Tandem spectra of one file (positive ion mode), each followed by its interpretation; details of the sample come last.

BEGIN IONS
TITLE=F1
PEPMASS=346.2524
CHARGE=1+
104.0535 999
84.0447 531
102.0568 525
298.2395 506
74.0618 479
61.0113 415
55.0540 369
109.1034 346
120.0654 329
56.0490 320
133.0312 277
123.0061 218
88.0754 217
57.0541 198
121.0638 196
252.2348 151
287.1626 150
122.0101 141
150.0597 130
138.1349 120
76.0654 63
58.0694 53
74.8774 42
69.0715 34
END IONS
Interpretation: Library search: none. Formula: undetermined. Low-mass fragments fit 88.0754 C4H10NO+, 84.0447 C4H6NO+, 56.0490 C3H6N+, 55.0540 C4H7+. Often a marker: 84.0447 (glutamate or glutamine fragment); isomers are possible. Retention 1630 s.

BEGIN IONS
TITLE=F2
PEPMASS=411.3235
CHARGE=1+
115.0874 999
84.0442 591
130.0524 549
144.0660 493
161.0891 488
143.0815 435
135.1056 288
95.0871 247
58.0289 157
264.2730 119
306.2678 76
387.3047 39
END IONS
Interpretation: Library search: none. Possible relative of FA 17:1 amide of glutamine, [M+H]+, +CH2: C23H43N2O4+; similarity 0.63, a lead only. Formula: undetermined. Low-mass fragments fit 115.0874 C5H11N2O+, 95.0871 C7H11+, 58.0289 C2H4NO+. Retention 1625 s.

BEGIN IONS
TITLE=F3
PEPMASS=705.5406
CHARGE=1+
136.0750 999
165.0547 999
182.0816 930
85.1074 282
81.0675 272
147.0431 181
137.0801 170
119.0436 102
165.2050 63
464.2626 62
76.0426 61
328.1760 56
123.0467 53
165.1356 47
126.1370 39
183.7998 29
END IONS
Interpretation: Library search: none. Tentative formulas, best first: C39H74N2NaO7+ 0.09. Retention 1644 s.

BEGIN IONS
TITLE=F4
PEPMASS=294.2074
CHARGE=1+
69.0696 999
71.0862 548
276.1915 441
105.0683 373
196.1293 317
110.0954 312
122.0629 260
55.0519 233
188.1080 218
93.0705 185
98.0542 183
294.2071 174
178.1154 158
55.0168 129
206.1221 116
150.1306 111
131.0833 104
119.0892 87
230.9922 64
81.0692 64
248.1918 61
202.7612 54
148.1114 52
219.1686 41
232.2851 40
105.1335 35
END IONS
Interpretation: Ion formula probably C17H28NO3+. Retention 1622 s.
Peak formulas, by exact mass: 55.0168 C3H3O+ | 69.0696 C5H9+ | 71.0862 C5H11+ | 81.0692 C6H9+ | 93.0705 C7H9+ | 105.0683 C8H9+ (loss of C9H19NO3) | 110.0954 C7H12N+ (loss of C10H16O3) | 131.0833 C10H11+ (loss of C7H17NO3) | 148.1114 C10H14N+ (loss of C7H14O3) | 294.2071 C17H28NO3+ (precursor)

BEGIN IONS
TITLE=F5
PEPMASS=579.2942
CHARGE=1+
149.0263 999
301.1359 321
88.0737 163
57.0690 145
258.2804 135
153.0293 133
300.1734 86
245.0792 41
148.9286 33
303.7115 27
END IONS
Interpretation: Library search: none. Formula: undetermined. Low-mass fragments fit 88.0737 C4H10NO+, 57.0690 C4H9+. Retention 1639 s.

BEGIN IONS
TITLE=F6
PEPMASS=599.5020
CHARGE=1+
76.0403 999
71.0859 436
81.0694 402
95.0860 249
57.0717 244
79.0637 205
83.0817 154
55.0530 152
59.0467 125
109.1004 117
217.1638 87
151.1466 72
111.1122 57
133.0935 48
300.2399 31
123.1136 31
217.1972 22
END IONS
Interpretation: A weak lead: FA 15:0 amide of glycine, C17H33NO3, [2M+H]+. Another ion of the same compound would help confirm this. Retention 1644 s.
Peak formulas, by exact mass: 55.0530 C4H7+ | 71.0859 C5H11+ | 76.0403 C2H6NO2+ | 81.0694 C6H9+ | 95.0860 C7H11+ | 109.1004 C8H13+ | 151.1466 C11H19+

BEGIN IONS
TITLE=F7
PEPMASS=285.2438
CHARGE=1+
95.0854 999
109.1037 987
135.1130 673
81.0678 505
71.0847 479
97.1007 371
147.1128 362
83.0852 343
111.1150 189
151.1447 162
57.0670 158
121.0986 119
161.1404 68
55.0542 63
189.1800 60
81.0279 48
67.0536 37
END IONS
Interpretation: C17H33O3+; most likely C17H32O3 as [M+H]+. No structure assigned. Retention 1649 s.
Peak formulas, by exact mass: 55.0542 C4H7+ | 71.0847 C5H11+ | 81.0678 C6H9+ | 83.0852 C6H11+ | 95.0854 C7H11+ (loss of C10H22O3) | 97.1007 C7H13+ (loss of C10H20O3) | 111.1150 C8H15+ (loss of C9H18O3)

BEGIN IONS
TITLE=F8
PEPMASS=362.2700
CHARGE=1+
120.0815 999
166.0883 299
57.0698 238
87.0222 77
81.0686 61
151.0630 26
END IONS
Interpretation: Tentatively methyl (2S)-2-(dodecanoylamino)-3-phenylpropanoate, CCCCCCCCCCCC(=O)NC(Cc1ccccc1)C(=O)OC or a related isomer (C22H35NO3, [M+H]+). Class: Carboxylic acids and derivatives. Retention 1658 s.
Peak formulas, by exact mass: 57.0698 C4H9+ | 81.0686 C6H9+ | 120.0815 C8H10N+

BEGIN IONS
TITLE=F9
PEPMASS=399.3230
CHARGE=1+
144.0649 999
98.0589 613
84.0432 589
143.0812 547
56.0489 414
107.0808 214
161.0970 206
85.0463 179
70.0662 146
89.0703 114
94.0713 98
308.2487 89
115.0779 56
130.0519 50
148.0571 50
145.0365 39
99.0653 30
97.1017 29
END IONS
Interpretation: C22H43N2O4+; most likely C22H42N2O4 as [M+H]+. No structure assigned. Retention 1636 s.
Ranked candidates for C22H42N2O4 [M+H]+: 2-(hexadecanoylamino)-5-(methylamino)-5-oxopentanoic acid, CCCCCCCCCCCCCCCC(=O)NC(CCC(=O)NC)C(=O)O (0.21) | 6-amino-4-(hexadecanoylamino)-5-oxohexanoic acid, CCCCCCCCCCCCCCCC(=O)NC(CCC(=O)O)C(=O)CN (0.04) | not listed (0.75)
Peak formulas, by exact mass: 56.0489 C3H6N+ | 70.0662 C4H8N+ | 84.0432 C4H6NO+ | 89.0703 C3H9N2O+ | 98.0589 C5H8NO+ | 107.0808 C3H11N2O2+ | 143.0812 C6H11N2O2+ | 144.0649 C6H10NO3+ | 161.0970 C11H13O+

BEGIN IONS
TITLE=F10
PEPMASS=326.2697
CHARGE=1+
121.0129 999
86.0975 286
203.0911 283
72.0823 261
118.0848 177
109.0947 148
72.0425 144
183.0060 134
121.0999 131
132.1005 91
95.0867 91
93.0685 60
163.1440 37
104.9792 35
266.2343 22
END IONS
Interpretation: Ion formula probably C19H36NO3+. Much of the strong signal is not assigned to this ion. Retention 1632 s.

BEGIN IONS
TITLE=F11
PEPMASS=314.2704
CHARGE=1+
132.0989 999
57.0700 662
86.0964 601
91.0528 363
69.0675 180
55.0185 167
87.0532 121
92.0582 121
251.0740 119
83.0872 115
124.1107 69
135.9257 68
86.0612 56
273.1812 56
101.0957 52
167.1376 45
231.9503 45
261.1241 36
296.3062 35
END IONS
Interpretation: C18H36NO3+; most likely C18H35NO3 as [M+H]+. No structure assigned. Class: Carboxylic acids and derivatives. Retention 1630 s.
Ranked candidates for C18H35NO3 [M+H]+: 2-(dodecanoylamino)-4-methylpentanoic acid, CCCCCCCCCCCC(=O)NC(CC(C)C)C(=O)O (0.16) | 2-(dodecanoylamino)-3-methylpentanoic acid, CCCCCCCCCCCC(=O)NC(C(=O)O)C(C)CC (0.05) | not listed (0.79)
Peak formulas, by exact mass: 55.0185 C3H3O+ | 57.0700 C4H9+ | 83.0872 C6H11+ | 86.0612 C4H8NO+ | 86.0964 C5H12N+ | 91.0528 C7H7+ | 101.0957 C6H13O+ | 124.1107 C8H14N+ (loss of C10H22O3)

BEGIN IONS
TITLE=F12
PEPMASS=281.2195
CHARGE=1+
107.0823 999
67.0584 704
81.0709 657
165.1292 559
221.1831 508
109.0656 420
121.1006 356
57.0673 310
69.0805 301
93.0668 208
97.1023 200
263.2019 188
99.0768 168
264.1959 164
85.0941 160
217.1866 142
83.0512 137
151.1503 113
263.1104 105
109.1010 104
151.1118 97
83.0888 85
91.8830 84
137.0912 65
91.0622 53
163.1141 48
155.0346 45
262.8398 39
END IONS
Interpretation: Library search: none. Formula: undetermined. Low-mass fragments fit 97.1023 C7H13+, 81.0709 C6H9+. Retention 1661 s.

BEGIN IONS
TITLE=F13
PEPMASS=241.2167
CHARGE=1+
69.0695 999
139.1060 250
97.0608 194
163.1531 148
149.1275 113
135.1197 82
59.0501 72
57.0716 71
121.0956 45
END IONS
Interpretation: C15H29O2+; most likely C15H28O2 as [M+H]+. No structure assigned. Retention 1623 s.
Ranked candidates for C15H28O2 [M+H]+: Citronellyl valerate, CCCCC(=O)OCCC(C)CCC=C(C)C (0.34) | Cyclopentadecanolide, O=C1CCCCCCCCCCCCCCO1 (0.11) | not listed (0.55)
Peak formulas, by exact mass: 57.0716 C4H9+ (loss of C11H20O2) | 59.0501 C3H7O+ (loss of C12H22O) | 69.0695 C5H9+ (loss of C10H20O2)

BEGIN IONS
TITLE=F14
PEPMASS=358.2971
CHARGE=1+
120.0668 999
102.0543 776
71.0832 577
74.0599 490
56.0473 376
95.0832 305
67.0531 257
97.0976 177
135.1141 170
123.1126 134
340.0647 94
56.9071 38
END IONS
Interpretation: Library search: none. Formula: undetermined. Low-mass fragments fit 102.0543 C4H8NO2+, 74.0599 C3H8NO+. Retention 1661 s.

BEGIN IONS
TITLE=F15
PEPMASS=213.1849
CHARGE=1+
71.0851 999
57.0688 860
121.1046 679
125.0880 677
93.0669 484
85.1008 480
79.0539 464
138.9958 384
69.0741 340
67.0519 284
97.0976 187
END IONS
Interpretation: C13H25O2+; most likely C13H24O2 as [M+H]+. No structure assigned. Much of the strong signal is not assigned to this ion. Retention 1628 s.

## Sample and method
Sample origin: Streptomyces sp.
Mass spectrometer: 6530A Q-TOF LC/MS
Strain: KL111A
Latitude and longitude as deposited: 18.06 N, 89.48 W
Data set: Mexican Actinobacterial Isolates
